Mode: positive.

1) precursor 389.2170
Big peaks (> 50 %): 99.0445 [C5H7O2+]; 227.1641 [C13H23O3+]
Mid-size peaks (15–50 %): 71.0499 [C4H7O+]; 85.0290 [C4H5O2+]; 107.0859 [C8H11+]; 133.1013 [C10H13+]; 149.0962 [C10H13O+]; 183.1382 [C11H19O2+]; 209.1536 [C13H21O2+]; 345.1521
Small peaks (≤ 15 %): 85.0654 [C5H9O+]; 93.0705 [C7H9+]; 109.0651 [C7H9O+]; 121.1014 [C9H13+]; 123.0806 [C8H11O+]; 147.1170 [C11H15+]; 169.1223 [C10H17O2+]; 191.1431 [C13H19O+]
Annotation: Ion C19H33O8+, likely [M+H]+ of C19H32O8; structure open. CE 27.5.

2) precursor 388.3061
Big peaks (> 50 %): 67.0552 [C5H7+]; 69.0705 [C5H9+]; 79.0550 [C6H7+]; 81.0705 [C6H9+]; 95.0858 [C7H11+]; 97.0653 [C6H9O+]; 107.0861 [C8H11+]; 119.0861 [C9H11+]
Mid-size peaks (15–50 %): 70.0658 [C4H8N+]; 85.0294 [C4H5O2+]; 93.0705 [C7H9+]; 105.0705 [C8H9+]; 130.0502 [C5H8NO3+]; 137.0603 [C8H9O2+]; 139.9753; 173.1196 [C12H15N+•]; 321.1709
Annotation: Tentative composition C21H42NO5+. CE 27.5.

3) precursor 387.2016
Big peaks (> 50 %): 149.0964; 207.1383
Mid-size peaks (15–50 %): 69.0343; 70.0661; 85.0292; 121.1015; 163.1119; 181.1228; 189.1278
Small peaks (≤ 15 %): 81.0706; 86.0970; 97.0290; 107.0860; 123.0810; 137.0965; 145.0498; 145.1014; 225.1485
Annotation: Neutral losses: C6H10O5 to 225.1485, C6H12O6 to 207.1383. Low-mass fragments fit 163.1119 C11H15O+, 149.0964 C10H13O+, 145.1014 C11H13+, 145.0498 C6H9O4+, 137.0965 C9H13O+, 123.0810 C8H11O+, 121.1015 C9H13+, 107.0860 C8H11+, 97.0290 C5H5O2+, 86.0970 C5H12N+, 85.0292 C4H5O2+, 81.0706 C6H9+. CE 27.5.

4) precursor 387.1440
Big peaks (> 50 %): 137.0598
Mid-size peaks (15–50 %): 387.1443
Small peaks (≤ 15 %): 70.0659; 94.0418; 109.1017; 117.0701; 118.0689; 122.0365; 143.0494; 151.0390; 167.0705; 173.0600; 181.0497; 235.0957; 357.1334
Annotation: Neutral losses: CH2O to 357.1334. Low-mass fragments fit 70.0659 C4H8N+. CE 27.5.

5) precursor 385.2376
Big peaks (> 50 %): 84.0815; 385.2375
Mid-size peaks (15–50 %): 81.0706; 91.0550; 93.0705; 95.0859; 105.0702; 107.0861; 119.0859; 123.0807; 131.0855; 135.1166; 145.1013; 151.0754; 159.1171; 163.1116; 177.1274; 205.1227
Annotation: Low-mass fragments fit 159.1171 C12H15+, 145.1013 C11H13+, 131.0855 C10H11+, 123.0807 C8H11O+, 119.0859 C9H11+, 107.0861 C8H11+, 105.0702 C8H9+, 95.0859 C7H11+, 93.0705 C7H9+, 91.0550 C7H7+, 84.0815 C5H10N+, 81.0706 C6H9+. CE 27.5.

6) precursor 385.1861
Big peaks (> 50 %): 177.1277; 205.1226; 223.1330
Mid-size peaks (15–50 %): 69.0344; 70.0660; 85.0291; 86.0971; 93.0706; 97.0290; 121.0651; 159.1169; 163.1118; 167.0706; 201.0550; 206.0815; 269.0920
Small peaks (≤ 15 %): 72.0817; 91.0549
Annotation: Neutral losses: C6H10O5 to 223.1330, C6H12O6 to 205.1226. Low-mass fragments fit 163.1118 C11H15O+, 159.1169 C12H15+, 121.0651 C8H9O+, 97.0290 C5H5O2+, 93.0706 C7H9+, 91.0549 C7H7+, 86.0971 C5H12N+, 85.0291 C4H5O2+. CE 27.5.

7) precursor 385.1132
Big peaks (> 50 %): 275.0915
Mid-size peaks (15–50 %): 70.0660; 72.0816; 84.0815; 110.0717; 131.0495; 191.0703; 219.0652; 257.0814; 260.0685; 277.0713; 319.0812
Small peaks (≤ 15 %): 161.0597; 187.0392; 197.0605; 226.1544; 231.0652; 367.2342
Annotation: Low-mass fragments fit 110.0717 C5H8N3+, 84.0815 C5H10N+. CE 27.5.

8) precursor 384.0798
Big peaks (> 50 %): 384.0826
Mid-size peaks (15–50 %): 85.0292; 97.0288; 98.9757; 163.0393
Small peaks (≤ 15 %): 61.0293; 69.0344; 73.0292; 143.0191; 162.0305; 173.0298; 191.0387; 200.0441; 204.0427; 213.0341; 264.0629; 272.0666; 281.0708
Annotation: Low-mass fragments fit 97.0288 C5H5O2+. CE 27.5.

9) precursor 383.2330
Big peaks (> 50 %): 146.0602 [C9H8NO+]; 152.1434 [C10H18N+]; 188.0707 [C11H10NO2+]; 383.2330 [C23H31N2O3+ (precursor)]
Mid-size peaks (15–50 %): 118.0655 [C8H8N+]; 144.0809 [C10H10N+]; 196.1697 [C12H22NO+]; 339.2068 [C21H27N2O2+ loss of C2H4O]
Small peaks (≤ 15 %): 67.0550 [C5H7+]; 81.0706 [C6H9+]; 91.0547 [C7H7+]; 93.0705 [C7H9+]; 95.0861 [C7H11+]; 107.0860 [C8H11+]; 130.0653 [C9H8N+]; 170.0600 [C11H8NO+]; 210.1488 [C12H20NO2+]; 254.1751 [C14H24NO3+]
Annotation: Ion C23H31N2O3+, likely [M+H]+ of C23H30N2O3; structure open. CE 27.5.

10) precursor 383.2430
Big peaks (> 50 %): 137.0599 [C8H9O2+]; 277.1801 [C17H25O3+]
Mid-size peaks (15–50 %): 81.0706 [C6H9+]; 111.0445 [C6H7O2+]; 383.2436 [C21H35O6+ (precursor)]
Small peaks (≤ 15 %): 55.0551 [C4H7+]; 67.0551 [C5H7+]; 79.0550 [C6H7+]; 95.0861 [C7H11+]; 109.0653 [C7H9O+]; 109.1016 [C8H13+]; 125.0600 [C7H9O2+]; 147.1168 [C11H15+]; 203.1801 [C15H23+]; 231.1746 [C16H23O+]; 249.1851 [C16H25O2+]; 295.1906 [C17H27O4+ loss of C4H8O2]; 351.2171 [C20H31O5+ loss of CH4O]
Annotation: Ion C21H35O6+, likely [M+H]+ of C21H34O6; structure open. CE 27.5.

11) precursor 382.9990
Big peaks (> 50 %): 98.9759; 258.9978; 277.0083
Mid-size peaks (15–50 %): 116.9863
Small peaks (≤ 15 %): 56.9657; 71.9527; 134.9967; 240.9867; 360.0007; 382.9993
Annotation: Tentative formulas, best first: C16H10Cl2FN2O4+ (score 0.25, explains 80%). CE 27.5.

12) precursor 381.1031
Big peaks (> 50 %): 69.0344 [C4H5O+]; 81.0343 [C5H5O+]; 85.0292 [C4H5O2+]; 127.0394 [C6H7O3+]
Mid-size peaks (15–50 %): 57.0343 [C3H5O+]; 67.0552 [C5H7+]; 79.0548 [C6H7+]; 81.0707 [C6H9+]; 87.0083 [C3H3O3+]; 97.0289 [C5H5O2+]; 99.0445 [C5H7O2+]; 105.0187 [C3H5O4+]; 109.0290 [C6H5O2+]; 145.0497 [C6H9O4+]; 223.0607 [C11H11O5+]; 231.0501 [C9H11O7+]
Small peaks (≤ 15 %): 109.1018 [C8H13+]; 327.0703
Annotation: Ion C14H21O12+, likely [M+H]+ of C14H20O12; structure open. CE 27.5.

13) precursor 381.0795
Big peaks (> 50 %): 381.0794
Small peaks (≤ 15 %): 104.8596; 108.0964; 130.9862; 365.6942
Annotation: Likely inorganic or metal-containing ion. CE 27.5.

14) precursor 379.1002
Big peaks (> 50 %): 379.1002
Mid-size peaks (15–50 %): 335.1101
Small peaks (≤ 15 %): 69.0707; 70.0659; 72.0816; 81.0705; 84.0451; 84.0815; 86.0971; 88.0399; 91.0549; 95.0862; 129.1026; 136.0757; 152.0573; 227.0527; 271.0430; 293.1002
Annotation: Neutral losses: CO2 to 335.1101, C3H2O3 to 293.1002. Low-mass fragments fit 136.0757 C8H10NO+, 129.1026 C6H13N2O+, 95.0862 C7H11+, 91.0549 C7H7+, 88.0399 C3H6NO2+, 86.0971 C5H12N+, 84.0815 C5H10N+, 84.0451 C4H6NO+, 81.0705 C6H9+. Tentative formulas, best first: C14H15N6O7+ (score 0.18, explains 81%). CE 27.5.

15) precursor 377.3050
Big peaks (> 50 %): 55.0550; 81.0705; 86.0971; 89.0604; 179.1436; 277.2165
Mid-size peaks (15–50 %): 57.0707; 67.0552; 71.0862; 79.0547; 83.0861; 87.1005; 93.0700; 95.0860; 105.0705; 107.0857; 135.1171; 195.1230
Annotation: Low-mass fragments fit 135.1171 C10H15+, 107.0857 C8H11+, 105.0705 C8H9+, 95.0860 C7H11+, 93.0700 C7H9+, 89.0604 C4H9O2+, 86.0971 C5H12N+, 83.0861 C6H11+, 81.0705 C6H9+, 79.0547 C6H7+, 71.0862 C5H11+. CE 27.5.

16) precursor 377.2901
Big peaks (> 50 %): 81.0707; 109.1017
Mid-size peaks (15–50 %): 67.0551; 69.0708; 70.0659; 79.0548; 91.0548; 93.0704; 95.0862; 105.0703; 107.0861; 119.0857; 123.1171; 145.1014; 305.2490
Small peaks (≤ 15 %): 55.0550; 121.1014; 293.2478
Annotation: Low-mass fragments fit 145.1014 C11H13+, 123.1171 C9H15+, 121.1014 C9H13+, 119.0857 C9H11+, 109.1017 C8H13+, 107.0861 C8H11+, 105.0703 C8H9+, 95.0862 C7H11+, 93.0704 C7H9+, 91.0548 C7H7+, 81.0707 C6H9+, 79.0548 C6H7+. CE 27.5.

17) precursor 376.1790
Big peaks (> 50 %): 81.0705 [C6H9+]; 88.0400 [C3H6NO2+]; 91.0548 [C7H7+]; 105.0703 [C8H9+]; 117.0702 [C9H9+]; 119.0856 [C9H11+]; 131.0856 [C10H11+]; 159.1167 [C12H15+]; 219.1380 [C14H19O2+]; 300.1265 [C14H22NO4S+ loss of C3H8O2]; 340.1582 [C17H26NO4S+ loss of 2 H2O]; 358.1681 [C17H28NO5S+ loss of H2O]
Mid-size peaks (15–50 %): 79.0549 [C6H7+]; 93.0704 [C7H9+]; 97.0112 [C5H5S+]; 137.0595 [C8H9O2+]; 161.0965 [C11H13O+]; 253.1259 [C14H21O2S+]
Annotation: Tentative composition C17H30NO6S+. CE 27.5.

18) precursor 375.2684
Big peaks (> 50 %): 81.0706 [C6H9+]; 91.0549 [C7H7+]; 93.0705 [C7H9+]; 105.0703 [C8H9+]; 107.0861 [C8H11+]; 119.0859 [C9H11+]; 121.1015 [C9H13+]; 145.1013 [C11H13+]
Mid-size peaks (15–50 %): 67.0550 [C5H7+]; 79.0550 [C6H7+]; 95.0498 [C6H7O+]; 95.0861 [C7H11+]; 131.0859 [C10H11+]; 133.1013 [C10H13+]; 137.0598; 143.0856 [C11H11+]; 157.1014 [C12H13+]; 159.1171 [C12H15+]
Annotation: Tentative composition C27H35O+. CE 27.5.
Ranked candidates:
3-hydroxy-10'-apo-alpha-carotenal, CC(C=CC=O)=CC=CC=C(C)C=CC=C(C)C=CC1C(C)=CC(O)CC1(C)C as [M+H-H2O]+, p=13%
CC(C=CC=O)=CC=CC=C(C)C=CC=C(C)C=CC1C(C)=CC=CC1(C)C as [M+H]+ (in silico), p=9%
not listed, p=78%

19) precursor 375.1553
Big peaks (> 50 %): 148.0394 [C8H6NO2+]; 301.1184 [C16H17N2O4+ loss of C3H6O2]
Mid-size peaks (15–50 %): 166.0865 [C9H12NO2+]; 172.0395 [C10H6NO2+]; 204.0658 [C11H10NO3+]; 343.1293 [C18H19N2O5+ loss of CH4O]
Small peaks (≤ 15 %): 67.0551 [C5H7+]; 95.0497 [C6H7O+]; 120.0448 [C7H6NO+]; 166.0502 [C8H8NO3+]; 189.0912 [C12H13O2+]; 190.0502 [C10H8NO3+]; 195.0805 [C14H11O+]; 213.0912 [C14H13O2+]; 255.1132 [C15H15N2O2+]; 259.0973 [C15H15O4+]; 273.1231; 283.1079 [C16H15N2O3+ loss of C3H8O3]
Annotation: Ion C19H23N2O6+, likely [M+H]+ of C19H22N2O6; structure open. CE 27.5.

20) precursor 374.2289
Big peaks (> 50 %): 86.0971 [C5H12N+]
Mid-size peaks (15–50 %): 70.0660 [C4H8N+]; 137.0599 [C8H9O2+]; 138.0632; 199.1807 [C11H23N2O+]; 227.1755 [C12H23N2O2+]
Small peaks (≤ 15 %): 71.0693; 84.0451 [C4H6NO+]; 84.0815; 118.0688; 122.0368; 130.0499; 148.0607 [C5H10NO4+]; 151.0755; 261.1445 [C11H21N2O5+]; 306.1200; 338.1453
Annotation: Tentatively Ile-Ile-Glu, CCC(C)C(N)C(=O)NC(C(=O)NC(CCC(=O)O)C(=O)O)C(C)CC or a related isomer (C17H31N3O6, [M+H]+). CE 27.5.
Ranked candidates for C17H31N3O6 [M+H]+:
Ile-Ile-Glu, CCC(C)C(N)C(=O)NC(C(=O)NC(CCC(=O)O)C(=O)O)C(C)CC, p=16%
Leu-Leu-Glu, CC(C)CC(N)C(=O)NC(CC(C)C)C(=O)NC(CCC(=O)O)C(=O)O, p=10%
Ile-Leu-Glu, CCC(C)C(N)C(=O)NC(CC(C)C)C(=O)NC(CCC(=O)O)C(=O)O, p=7%
Leu-Ile-Glu, CCC(C)C(NC(=O)C(N)CC(C)C)C(=O)NC(CCC(=O)O)C(=O)O, p=5%
not listed, p=62%

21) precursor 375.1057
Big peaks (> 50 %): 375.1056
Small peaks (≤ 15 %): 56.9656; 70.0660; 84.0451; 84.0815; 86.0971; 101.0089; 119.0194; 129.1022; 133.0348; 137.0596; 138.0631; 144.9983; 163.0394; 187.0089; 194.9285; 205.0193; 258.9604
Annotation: Low-mass fragments fit 129.1022 C6H13N2O+, 86.0971 C5H12N+, 84.0815 C5H10N+, 84.0451 C4H6NO+. CE 27.5.

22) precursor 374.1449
Big peaks (> 50 %): 91.0549 [C7H7+]
Mid-size peaks (15–50 %): 85.0291 [C4H5O2+]; 87.0084 [C3H3O3+]; 105.0188 [C3H5O4+]; 127.0393 [C6H7O3+]; 145.0498 [C6H9O4+]
Small peaks (≤ 15 %): 55.0188; 57.0344; 69.0343 [C4H5O+]; 73.0292; 81.0343 [C5H5O+]; 97.0290 [C5H5O2+]; 99.0447 [C5H7O2+]; 108.0451; 109.0289 [C6H5O2+]; 137.0602; 159.0292 [C6H7O5+]; 231.0502 [C9H11O7+]
Annotation: Tentatively O=C(O)CC(=O)OCC1OC(OCc2ccccc2)C(O)C(O)C1O or a related isomer (C16H20O9, [M+NH4]+). CE 27.5.
Ranked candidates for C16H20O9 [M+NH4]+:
O=C(O)CC(=O)OCC1OC(OCc2ccccc2)C(O)C(O)C1O, p=56%
not listed, p=44%

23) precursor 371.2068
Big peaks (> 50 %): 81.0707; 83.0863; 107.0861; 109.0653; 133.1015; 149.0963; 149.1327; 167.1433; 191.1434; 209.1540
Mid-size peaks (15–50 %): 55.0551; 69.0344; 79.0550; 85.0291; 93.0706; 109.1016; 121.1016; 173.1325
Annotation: Neutral losses: C6H10O5 to 209.1540, C6H12O6 to 191.1434. Low-mass fragments fit 173.1325 C13H17+, 167.1433 C11H19O+, 149.1327 C11H17+, 149.0963 C10H13O+, 133.1015 C10H13+, 121.1016 C9H13+, 109.1016 C8H13+, 109.0653 C7H9O+, 107.0861 C8H11+, 93.0706 C7H9+, 85.0291 C4H5O2+, 83.0863 C6H11+, 81.0707 C6H9+. CE 27.5.

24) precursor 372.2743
Big peaks (> 50 %): 137.0598 [C8H9O2+]
Small peaks (≤ 15 %): 55.0189; 56.9655; 81.0342 [C5H5O+]; 85.0289; 88.9141; 97.0653 [C6H9O+]; 121.0656 [C8H9O+]; 122.0361; 124.1078; 151.0754 [C9H11O2+]; 177.0907 [C11H13O2+]; 222.1008; 267.0891; 283.0849; 301.0973; 305.1187; 323.1248
Annotation: Tentative composition C20H38NO5+. CE 27.5.

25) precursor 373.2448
Big peaks (> 50 %): 137.0598 [C8H9O2+]
Mid-size peaks (15–50 %): 72.0816 [C4H10N+]; 86.0971 [C5H12N+]
Small peaks (≤ 15 %): 83.0610 [C4H7N2+]; 84.0451 [C4H6NO+]; 84.0815 [C5H10N+]; 122.0366; 129.0660 [C5H9N2O2+]; 132.1021 [C6H14NO2+]; 151.0755 [C9H11O2+]; 157.1337 [C8H17N2O+]; 177.0912 [C11H13O2+]; 185.1287 [C9H17N2O2+]; 189.1237 [C8H17N2O3+]; 196.1448 [C10H18N3O+]; 197.1288 [C10H17N2O2+]; 305.1172; 355.2344 [C17H31N4O4+ loss of H2O]
Annotation: Tentative composition C17H33N4O5+. CE 27.5.

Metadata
Study organism: Solanum nigrum
Acquired on: Q Exactive
Data set: Reference metabolome of Solanum nigrum, several tissues, redundant spectra removed
